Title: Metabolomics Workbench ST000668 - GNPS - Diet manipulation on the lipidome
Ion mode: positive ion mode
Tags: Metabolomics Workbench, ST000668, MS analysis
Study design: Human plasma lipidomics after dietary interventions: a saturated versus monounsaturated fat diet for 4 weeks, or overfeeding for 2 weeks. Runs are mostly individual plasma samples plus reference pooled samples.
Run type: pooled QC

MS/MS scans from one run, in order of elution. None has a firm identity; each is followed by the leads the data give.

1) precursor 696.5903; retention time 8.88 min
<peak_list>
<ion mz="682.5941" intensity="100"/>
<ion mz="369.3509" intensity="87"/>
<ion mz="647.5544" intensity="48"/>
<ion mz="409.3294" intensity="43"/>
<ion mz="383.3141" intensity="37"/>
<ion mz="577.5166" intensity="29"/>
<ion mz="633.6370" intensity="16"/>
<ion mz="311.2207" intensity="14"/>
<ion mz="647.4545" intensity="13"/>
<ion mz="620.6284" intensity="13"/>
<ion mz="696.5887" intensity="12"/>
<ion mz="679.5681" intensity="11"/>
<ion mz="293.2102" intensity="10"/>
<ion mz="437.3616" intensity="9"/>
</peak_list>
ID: C45H78NO4+; most likely C45H74O4 as [M+NH4]+. No structure assigned. Class: Steroids and steroid derivatives. Confidence 0.94.
Annotated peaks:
696.5887 = C45H78NO4+ (precursor)
679.5681 = C45H75O4+ (NH3 lost)
577.5166 = C37H69O4+ (C8H9N lost)
437.3616 = C27H49O4+
409.3294 = C25H45O4+
383.3141 = C23H43O4+
369.3509 = C27H45+
311.2207 = C18H31O4+
293.2102 = C18H29O3+

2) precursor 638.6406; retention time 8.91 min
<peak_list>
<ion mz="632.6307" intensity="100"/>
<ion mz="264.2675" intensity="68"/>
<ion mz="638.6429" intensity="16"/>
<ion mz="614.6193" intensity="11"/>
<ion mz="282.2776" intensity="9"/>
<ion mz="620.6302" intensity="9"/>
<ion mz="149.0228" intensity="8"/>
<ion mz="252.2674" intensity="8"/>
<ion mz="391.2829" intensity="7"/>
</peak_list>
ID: The ion is C41H84NO3+. Much of the strong signal is not assigned to this ion.

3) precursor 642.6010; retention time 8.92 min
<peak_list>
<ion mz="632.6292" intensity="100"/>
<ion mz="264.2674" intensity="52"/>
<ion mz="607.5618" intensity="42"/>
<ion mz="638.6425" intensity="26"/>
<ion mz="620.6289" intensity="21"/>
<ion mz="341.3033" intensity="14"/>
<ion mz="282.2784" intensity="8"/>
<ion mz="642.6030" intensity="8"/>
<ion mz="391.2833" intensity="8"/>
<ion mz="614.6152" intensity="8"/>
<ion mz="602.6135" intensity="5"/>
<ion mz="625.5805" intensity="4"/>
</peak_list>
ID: The ion is C39H80NO5+. Much of the strong signal is not assigned to this ion.

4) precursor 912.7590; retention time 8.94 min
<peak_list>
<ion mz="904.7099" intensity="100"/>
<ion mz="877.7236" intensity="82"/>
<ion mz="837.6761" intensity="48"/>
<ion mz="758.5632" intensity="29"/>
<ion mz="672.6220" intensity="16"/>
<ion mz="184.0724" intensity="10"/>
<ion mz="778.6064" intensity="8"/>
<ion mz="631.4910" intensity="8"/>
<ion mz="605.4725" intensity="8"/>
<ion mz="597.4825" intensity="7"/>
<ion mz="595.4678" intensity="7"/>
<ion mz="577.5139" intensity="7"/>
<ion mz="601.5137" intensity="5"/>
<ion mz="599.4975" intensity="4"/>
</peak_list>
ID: The ion is C57H102NO7+. Class: Glycerolipids. This scan alone may not settle the call. Confidence 0.90.
Annotated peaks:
877.7236 = C57H97O6+ (H2O + NH3 lost)
631.4910 = C39H67O6+
605.4725 = C37H65O6+
601.5137 = C39H69O4+
599.4975 = C39H67O4+
597.4825 = C39H65O4+
595.4678 = C39H63O4+
577.5139 = C37H69O4+

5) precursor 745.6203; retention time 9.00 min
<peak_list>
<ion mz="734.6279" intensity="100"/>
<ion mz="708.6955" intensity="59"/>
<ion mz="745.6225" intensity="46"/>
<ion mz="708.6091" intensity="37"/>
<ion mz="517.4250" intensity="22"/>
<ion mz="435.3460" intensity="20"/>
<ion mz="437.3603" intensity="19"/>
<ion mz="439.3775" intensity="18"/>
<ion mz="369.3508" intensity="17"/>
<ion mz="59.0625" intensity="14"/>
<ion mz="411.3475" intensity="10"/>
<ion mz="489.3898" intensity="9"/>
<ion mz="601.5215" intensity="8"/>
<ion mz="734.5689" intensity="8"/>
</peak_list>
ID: Best ion formula, uncertain: C49H81N2O3+. This ion alone may not settle the call. Much of the strong signal is not assigned to this ion.

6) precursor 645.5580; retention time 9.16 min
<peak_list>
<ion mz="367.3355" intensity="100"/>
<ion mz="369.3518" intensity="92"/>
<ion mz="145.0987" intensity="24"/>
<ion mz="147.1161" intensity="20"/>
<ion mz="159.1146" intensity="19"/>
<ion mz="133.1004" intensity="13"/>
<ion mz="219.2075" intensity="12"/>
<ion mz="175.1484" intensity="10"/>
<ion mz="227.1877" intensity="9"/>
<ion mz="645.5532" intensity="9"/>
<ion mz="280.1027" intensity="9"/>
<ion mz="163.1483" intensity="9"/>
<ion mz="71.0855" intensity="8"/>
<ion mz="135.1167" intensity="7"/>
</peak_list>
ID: A weak lead: CE 18:4, C45H72O2, [M+H]+. This scan alone may not settle the call. Confidence 0.57.
Annotated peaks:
645.5532 = C45H73O2+ (precursor)
369.3518 = C27H45+
367.3355 = C27H43+
175.1484 = C13H19+
163.1483 = C12H19+
147.1161 = C11H15+
135.1167 = C10H15+
133.1004 = C10H13+
71.0855 = C5H11+

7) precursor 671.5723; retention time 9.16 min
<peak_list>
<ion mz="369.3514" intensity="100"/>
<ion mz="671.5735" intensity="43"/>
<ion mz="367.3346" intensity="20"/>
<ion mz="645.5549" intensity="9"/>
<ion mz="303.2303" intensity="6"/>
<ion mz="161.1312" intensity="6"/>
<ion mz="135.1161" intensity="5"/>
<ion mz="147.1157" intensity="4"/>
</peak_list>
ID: Probably CE 20:5, C47H74O2, as [M+H]+. Confidence 0.74.
Annotated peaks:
671.5735 = C47H75O2+ (precursor)
645.5549 = C45H73O2+ (C2H2 lost)
369.3514 = C27H45+
367.3346 = C27H43+
303.2303 = C20H31O2+
161.1312 = C12H17+
147.1157 = C11H15+
135.1161 = C10H15+

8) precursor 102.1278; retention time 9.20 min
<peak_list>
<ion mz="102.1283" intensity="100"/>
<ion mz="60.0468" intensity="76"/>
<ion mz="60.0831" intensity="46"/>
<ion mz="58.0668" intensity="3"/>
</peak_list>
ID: Best ion formula, uncertain: C6H16N+. Much of the strong signal is not assigned to this ion.

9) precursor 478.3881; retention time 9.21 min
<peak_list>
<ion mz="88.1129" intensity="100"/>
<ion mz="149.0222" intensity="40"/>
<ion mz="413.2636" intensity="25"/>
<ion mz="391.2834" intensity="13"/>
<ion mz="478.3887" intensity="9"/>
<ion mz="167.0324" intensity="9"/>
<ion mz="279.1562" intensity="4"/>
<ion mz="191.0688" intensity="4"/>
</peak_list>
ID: Best ion formula, uncertain: C29H52NO4+. This scan alone may not settle the call. Confidence 0.77.
Annotated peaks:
478.3887 = C29H52NO4+ (precursor)
391.2834 = C24H39O4+ (C5H13N lost)
191.0688 = C11H11O3+
167.0324 = C8H7O4+
149.0222 = C8H5O3+
88.1129 = C5H14N+

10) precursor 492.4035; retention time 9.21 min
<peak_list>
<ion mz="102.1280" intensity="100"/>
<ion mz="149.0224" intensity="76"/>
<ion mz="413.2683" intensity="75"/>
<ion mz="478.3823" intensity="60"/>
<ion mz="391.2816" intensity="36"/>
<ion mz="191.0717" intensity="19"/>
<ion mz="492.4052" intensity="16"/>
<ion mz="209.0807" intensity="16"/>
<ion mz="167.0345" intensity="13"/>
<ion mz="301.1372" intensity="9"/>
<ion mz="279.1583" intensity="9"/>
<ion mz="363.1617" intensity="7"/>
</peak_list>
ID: Best ion formula, uncertain: C30H54NO4+. This scan alone may not settle the call. Confidence 0.85.
Annotated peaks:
492.4052 = C30H54NO4+ (precursor)
391.2816 = C24H39O4+ (C6H15N lost)
279.1583 = C16H23O4+
209.0807 = C11H13O4+
191.0717 = C11H11O3+
167.0345 = C8H7O4+
149.0224 = C8H5O3+
102.1280 = C6H16N+

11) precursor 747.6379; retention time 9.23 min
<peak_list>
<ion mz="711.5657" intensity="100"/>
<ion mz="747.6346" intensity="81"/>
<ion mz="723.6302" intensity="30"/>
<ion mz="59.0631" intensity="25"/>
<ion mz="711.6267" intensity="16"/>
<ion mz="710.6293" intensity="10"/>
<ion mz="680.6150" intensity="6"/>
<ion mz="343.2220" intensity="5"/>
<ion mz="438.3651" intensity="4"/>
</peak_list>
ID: The ion is C49H83N2O3+. This ion alone may not settle the call. Much of the strong signal is not assigned to this ion.

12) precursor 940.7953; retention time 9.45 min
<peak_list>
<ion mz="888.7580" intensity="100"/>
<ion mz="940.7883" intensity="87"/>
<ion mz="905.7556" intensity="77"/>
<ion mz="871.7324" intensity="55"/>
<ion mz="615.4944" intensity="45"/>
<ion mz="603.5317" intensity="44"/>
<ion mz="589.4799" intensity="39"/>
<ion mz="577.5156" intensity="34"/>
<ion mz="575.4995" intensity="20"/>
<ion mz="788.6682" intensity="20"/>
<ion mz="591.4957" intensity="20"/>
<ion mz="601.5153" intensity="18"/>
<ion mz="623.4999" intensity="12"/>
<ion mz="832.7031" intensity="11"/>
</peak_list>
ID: Best ion formula, uncertain: C59H106NO7+.
Annotated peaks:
940.7883 = C59H106NO7+ (precursor)
905.7556 = C59H101O6+ (H2O + NH3 lost)
871.7324 = C55H99O7+ (C4H7N lost)
832.7031 = C51H94NO7+ (C8H12 lost)
623.4999 = C41H67O4+
615.4944 = C39H67O5+
603.5317 = C39H71O4+
601.5153 = C39H69O4+
591.4957 = C37H67O5+
589.4799 = C37H65O5+
577.5156 = C37H69O4+
575.4995 = C37H67O4+

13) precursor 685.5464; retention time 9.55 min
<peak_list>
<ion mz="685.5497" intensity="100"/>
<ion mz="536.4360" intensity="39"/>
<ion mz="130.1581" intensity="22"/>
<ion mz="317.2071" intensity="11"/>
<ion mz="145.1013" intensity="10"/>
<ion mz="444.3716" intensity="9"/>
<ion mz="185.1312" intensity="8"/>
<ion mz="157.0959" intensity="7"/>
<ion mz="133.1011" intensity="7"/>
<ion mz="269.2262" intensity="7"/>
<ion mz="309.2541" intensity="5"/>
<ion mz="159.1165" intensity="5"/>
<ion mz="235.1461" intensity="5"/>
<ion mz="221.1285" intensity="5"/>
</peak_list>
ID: C45H74NaO3+; most likely C45H74O3 as [M+Na]+. No structure assigned. Class: Steroids and steroid derivatives. This scan alone may not settle the call. Confidence 0.73.
Annotated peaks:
685.5497 = C45H74NaO3+ (precursor)
317.2071 = C18H30NaO3+
159.1165 = C12H15+
145.1013 = C11H13+
133.1011 = C10H13+

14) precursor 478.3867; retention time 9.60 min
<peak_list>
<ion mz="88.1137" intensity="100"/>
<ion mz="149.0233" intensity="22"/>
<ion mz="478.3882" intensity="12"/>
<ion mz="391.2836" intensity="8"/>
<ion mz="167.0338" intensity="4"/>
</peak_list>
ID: Best ion formula, uncertain: C29H52NO4+. Much of the strong signal is not assigned to this ion.

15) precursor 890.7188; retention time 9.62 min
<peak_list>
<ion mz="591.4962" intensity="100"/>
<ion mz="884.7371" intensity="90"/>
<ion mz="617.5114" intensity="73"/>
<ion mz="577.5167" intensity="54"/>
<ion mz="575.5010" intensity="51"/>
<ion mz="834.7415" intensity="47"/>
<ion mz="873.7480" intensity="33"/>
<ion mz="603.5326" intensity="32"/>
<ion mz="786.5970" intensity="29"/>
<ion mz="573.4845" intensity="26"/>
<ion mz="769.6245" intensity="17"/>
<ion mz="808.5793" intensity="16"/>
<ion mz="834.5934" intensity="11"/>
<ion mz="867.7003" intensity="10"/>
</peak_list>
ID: Best ion formula, uncertain: C57H96NO6+.
Annotated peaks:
617.5114 = C39H69O5+
603.5326 = C39H71O4+
591.4962 = C37H67O5+
577.5167 = C37H69O4+
575.5010 = C37H67O4+
573.4845 = C37H65O4+

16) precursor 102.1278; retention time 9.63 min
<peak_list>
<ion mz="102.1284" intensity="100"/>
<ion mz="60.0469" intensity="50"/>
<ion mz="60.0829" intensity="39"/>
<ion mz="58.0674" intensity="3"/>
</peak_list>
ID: Best ion formula, uncertain: C6H16N+.

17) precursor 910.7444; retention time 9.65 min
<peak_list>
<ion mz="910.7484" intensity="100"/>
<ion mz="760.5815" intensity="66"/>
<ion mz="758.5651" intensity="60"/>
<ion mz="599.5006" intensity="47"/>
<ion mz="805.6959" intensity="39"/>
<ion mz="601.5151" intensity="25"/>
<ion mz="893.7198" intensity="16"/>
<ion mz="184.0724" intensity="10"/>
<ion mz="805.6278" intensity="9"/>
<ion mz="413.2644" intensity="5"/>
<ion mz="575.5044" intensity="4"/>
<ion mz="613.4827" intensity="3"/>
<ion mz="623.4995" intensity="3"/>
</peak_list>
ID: Best ion formula, uncertain: C57H100NO7+. This scan alone may not settle the call. Confidence 0.85.
Annotated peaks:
910.7484 = C57H100NO7+ (precursor)
893.7198 = C57H97O7+ (NH3 lost)
805.6959 = C50H93O7+ (C7H7N lost)
623.4995 = C41H67O4+
613.4827 = C39H65O5+
601.5151 = C39H69O4+
599.5006 = C39H67O4+
575.5044 = C37H67O4+

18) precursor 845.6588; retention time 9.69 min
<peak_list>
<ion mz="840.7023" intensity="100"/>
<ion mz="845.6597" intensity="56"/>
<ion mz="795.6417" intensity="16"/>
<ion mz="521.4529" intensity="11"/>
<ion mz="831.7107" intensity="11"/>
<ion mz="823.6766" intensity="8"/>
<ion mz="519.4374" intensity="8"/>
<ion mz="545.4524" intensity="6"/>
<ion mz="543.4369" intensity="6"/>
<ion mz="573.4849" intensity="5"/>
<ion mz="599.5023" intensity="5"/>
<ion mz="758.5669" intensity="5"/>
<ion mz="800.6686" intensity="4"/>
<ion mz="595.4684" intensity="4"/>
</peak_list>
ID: Best ion formula, uncertain: C53H90NaO6+.

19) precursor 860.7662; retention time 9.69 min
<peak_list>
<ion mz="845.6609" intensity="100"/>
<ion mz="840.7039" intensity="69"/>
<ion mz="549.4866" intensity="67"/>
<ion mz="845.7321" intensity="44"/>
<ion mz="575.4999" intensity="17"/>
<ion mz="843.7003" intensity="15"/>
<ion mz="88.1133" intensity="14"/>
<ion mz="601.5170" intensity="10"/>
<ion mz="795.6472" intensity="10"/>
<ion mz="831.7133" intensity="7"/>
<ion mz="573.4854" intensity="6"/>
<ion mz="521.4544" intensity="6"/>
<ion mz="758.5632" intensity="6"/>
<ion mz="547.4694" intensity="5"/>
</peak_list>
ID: The ion is C54H102NO6+. This scan alone may not settle the call. Much of the strong signal is not assigned to this ion.

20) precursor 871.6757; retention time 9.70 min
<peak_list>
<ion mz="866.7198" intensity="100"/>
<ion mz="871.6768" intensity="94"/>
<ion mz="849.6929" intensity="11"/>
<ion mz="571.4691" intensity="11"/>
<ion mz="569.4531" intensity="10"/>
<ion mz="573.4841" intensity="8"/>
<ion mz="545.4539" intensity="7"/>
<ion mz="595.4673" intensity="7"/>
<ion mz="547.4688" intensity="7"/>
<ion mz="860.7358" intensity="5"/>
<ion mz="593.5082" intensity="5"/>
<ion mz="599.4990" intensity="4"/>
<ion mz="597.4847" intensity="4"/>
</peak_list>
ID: Best ion formula, uncertain: C55H92NaO6+. Much of the strong signal is not assigned to this ion.

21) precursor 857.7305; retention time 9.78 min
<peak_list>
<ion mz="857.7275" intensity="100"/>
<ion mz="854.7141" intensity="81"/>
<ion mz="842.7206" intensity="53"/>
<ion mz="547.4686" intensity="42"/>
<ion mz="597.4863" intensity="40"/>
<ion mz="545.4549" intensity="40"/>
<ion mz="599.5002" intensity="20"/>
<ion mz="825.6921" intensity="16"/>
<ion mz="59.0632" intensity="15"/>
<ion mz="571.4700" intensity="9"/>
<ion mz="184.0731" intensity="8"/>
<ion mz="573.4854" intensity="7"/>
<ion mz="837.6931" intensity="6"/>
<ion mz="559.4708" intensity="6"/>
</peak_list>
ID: Best ion formula, uncertain: C53H97N2O6+. This ion alone may not settle the call.

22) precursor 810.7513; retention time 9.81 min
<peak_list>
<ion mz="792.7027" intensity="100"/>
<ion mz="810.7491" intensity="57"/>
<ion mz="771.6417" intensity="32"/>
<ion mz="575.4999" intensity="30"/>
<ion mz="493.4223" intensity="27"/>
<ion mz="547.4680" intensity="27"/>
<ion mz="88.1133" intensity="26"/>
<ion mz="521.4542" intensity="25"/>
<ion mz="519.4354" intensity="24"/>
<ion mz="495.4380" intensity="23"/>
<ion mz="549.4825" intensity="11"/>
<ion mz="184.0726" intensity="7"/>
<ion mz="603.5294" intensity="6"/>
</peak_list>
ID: Best ion formula, uncertain: C50H100NO6+. Much of the strong signal is not assigned to this ion.

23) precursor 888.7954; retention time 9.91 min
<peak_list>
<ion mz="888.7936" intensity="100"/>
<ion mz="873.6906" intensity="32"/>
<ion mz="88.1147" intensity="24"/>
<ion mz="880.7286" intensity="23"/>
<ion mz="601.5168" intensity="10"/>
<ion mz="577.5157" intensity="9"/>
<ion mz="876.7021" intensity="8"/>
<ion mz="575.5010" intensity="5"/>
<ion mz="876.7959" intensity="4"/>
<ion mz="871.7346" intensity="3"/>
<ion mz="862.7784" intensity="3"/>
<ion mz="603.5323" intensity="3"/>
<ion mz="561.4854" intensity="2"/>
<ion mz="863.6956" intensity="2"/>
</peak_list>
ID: Best ion formula, uncertain: C56H106NO6+.

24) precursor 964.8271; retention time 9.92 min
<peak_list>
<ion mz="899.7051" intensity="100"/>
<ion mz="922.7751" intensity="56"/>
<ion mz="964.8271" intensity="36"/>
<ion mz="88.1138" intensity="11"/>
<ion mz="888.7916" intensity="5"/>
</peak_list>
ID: Best ion formula, uncertain: C62H110NO6+. This scan alone may not settle the call. Much of the strong signal is not assigned to this ion.

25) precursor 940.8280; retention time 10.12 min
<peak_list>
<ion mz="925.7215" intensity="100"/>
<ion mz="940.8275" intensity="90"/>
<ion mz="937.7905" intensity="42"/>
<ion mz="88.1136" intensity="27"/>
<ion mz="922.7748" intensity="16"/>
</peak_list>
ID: Best ion formula, uncertain: C60H110NO6+. This scan alone may not settle the call. Much of the strong signal is not assigned to this ion.

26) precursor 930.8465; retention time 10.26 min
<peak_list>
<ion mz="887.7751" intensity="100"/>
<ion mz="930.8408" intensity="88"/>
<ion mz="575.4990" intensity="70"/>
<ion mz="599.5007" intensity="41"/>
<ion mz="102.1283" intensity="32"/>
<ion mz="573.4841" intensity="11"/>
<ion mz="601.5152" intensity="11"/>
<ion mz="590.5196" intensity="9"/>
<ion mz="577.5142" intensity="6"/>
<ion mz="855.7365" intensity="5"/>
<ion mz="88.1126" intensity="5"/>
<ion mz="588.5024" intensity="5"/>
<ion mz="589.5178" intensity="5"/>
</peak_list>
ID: Best ion formula, uncertain: C59H112NO6+.

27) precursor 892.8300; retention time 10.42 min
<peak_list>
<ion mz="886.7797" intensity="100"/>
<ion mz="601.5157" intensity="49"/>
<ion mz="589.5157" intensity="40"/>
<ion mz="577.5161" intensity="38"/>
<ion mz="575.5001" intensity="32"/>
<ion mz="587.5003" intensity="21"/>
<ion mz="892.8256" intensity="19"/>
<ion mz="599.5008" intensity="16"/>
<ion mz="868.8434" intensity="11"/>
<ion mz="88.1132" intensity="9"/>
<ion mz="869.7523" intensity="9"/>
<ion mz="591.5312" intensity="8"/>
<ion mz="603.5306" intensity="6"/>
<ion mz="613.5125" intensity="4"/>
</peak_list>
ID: The ion is C56H110NO6+. This scan alone may not settle the call. Much of the strong signal is not assigned to this ion.

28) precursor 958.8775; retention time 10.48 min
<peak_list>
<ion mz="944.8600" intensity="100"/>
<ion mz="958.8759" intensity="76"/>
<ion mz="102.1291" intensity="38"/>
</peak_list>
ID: Best ion formula, uncertain: C61H116NO6+. Confidence 0.62.
Annotated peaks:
958.8759 = C61H116NO6+ (precursor)
944.8600 = C60H114NO6+ (CH2 lost)

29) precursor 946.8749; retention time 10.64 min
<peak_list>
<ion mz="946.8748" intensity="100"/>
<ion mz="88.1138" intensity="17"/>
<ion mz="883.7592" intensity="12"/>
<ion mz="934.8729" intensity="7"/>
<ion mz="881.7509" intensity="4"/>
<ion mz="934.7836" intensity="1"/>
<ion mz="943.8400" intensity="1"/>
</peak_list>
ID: Best ion formula, uncertain: C60H116NO6+. This scan alone may not settle the call.
